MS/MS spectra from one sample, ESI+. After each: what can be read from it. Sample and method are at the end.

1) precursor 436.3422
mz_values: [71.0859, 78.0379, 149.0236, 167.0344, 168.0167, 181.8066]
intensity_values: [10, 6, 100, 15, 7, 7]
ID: Ion C26H46NO4+, likely [M+NH4]+ of C26H42O4; structure open. Likely class: Benzene and substituted derivatives. Estimated probability 0.93. It comes off at 3 s.
Assigned peaks: 71.0859 = C5H11+ | 149.0236 = C8H5O3+ | 167.0344 = C8H7O4+
Structure candidates for C26H42O4 [M+NH4]+, most likely first: Dinonyl phthalate, CCCCCCCCCOC(=O)c1ccccc1C(=O)OCCCCCCCCC, p=0.11 | Octyl decyl phthalate, CCCCCCCCCCOC(=O)c1ccccc1C(=O)OCCCCCCCC, p=0.05 | 1-O-heptyl 2-O-undecyl benzene-1,2-dicarboxylate, CCCCCCCCCCCOC(=O)c1ccccc1C(=O)OCCCCCCC, p=0.04 | bis(2-ethylheptyl) benzene-1,2-dicarboxylate, CCCCCC(CC)COC(=O)c1ccccc1C(=O)OCC(CC)CCCCC, p=0.03 | not listed, p=0.77

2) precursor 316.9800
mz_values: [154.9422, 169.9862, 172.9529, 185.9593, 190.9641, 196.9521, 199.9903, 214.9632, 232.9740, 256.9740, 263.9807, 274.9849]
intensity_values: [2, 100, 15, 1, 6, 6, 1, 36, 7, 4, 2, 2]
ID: Reads as inorganic or metal-containing ion. Estimated probability 0.80. It comes off at 15 s.

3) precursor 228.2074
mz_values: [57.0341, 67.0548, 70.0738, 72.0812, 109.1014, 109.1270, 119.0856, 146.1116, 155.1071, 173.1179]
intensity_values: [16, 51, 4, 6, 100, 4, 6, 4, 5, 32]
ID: Unknown. It comes off at 197 s.

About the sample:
Organism or sample type: Mus musculus
Acquired on: Q Exactive
Preparation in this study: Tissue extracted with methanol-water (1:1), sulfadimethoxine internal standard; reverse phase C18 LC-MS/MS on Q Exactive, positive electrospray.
Extract: methanol-water (1:1)
Method: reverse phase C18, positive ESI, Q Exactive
Project: ABX 3D Mouse Plates 1-16
Keywords: 3DMouse
Accession: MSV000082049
